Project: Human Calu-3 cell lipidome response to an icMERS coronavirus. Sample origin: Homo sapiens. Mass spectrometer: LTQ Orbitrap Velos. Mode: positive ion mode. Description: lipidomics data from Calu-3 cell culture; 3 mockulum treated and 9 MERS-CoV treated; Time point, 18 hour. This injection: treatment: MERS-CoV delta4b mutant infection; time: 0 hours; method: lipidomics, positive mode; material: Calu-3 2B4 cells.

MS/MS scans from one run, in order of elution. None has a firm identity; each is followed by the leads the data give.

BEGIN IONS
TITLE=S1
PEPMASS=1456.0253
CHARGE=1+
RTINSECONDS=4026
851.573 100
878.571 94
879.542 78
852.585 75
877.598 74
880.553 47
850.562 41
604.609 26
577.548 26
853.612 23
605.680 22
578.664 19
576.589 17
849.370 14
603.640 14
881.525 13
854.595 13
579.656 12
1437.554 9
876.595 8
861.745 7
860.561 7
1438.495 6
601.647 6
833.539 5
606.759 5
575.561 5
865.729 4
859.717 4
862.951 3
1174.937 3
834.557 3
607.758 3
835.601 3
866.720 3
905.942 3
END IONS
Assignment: Best ion formula, uncertain: C81H149O17P2+. Another ion of the same compound would help confirm this. Some main peaks are unassigned, so the spectrum may be mixed.

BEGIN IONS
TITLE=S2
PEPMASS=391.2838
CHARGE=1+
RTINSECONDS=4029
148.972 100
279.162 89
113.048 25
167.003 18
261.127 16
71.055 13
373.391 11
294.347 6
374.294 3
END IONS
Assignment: Best ion formula, uncertain: C24H39O4+. A better scan would help confirm this. Some main peaks are unassigned, so the spectrum may be mixed.

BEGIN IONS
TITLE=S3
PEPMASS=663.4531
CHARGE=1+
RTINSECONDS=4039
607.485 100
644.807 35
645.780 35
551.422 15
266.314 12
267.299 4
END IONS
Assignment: Composition C42H64O4P+; not identified further. A better scan would help confirm this. Some main peaks are unassigned, so the spectrum may be mixed.

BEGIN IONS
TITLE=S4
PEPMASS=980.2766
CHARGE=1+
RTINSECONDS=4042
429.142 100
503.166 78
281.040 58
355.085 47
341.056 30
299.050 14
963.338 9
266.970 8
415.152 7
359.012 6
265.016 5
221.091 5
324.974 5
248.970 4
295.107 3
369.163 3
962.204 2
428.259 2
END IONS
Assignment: Likely siloxane background ion. A better scan would help confirm this. Estimated probability 0.93.

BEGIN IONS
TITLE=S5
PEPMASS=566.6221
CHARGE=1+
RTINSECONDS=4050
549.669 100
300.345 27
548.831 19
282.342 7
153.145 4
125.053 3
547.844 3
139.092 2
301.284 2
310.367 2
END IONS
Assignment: Best ion formula, uncertain: C38H80NO+. A better scan would help confirm this. Some main peaks are unassigned, so the spectrum may be mixed.

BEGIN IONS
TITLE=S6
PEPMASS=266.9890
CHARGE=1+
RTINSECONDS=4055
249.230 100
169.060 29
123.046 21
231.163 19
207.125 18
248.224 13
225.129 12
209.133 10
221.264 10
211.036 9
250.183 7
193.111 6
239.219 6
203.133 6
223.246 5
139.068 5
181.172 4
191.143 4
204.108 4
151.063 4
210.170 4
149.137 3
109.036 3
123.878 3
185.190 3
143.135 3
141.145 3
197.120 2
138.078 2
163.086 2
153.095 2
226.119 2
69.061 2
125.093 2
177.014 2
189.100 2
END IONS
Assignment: Likely inorganic or metal-containing ion. A better scan would help confirm this. Estimated probability 0.78.

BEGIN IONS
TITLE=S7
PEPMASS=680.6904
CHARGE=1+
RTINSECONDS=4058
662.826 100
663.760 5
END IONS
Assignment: Composition C44H90NO3+; not identified further. A better scan would help confirm this.

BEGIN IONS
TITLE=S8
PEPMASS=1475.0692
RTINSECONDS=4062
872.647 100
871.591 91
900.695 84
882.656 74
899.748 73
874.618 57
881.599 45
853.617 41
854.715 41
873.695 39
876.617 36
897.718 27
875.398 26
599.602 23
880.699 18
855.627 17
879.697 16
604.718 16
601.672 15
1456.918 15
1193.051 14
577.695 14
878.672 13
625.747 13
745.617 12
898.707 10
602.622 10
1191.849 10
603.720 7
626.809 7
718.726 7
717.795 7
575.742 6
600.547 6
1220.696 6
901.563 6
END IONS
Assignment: Best ion formula, uncertain: C81H154NO17P2+. A better scan would help confirm this. Some main peaks are unassigned, so the spectrum may be mixed.
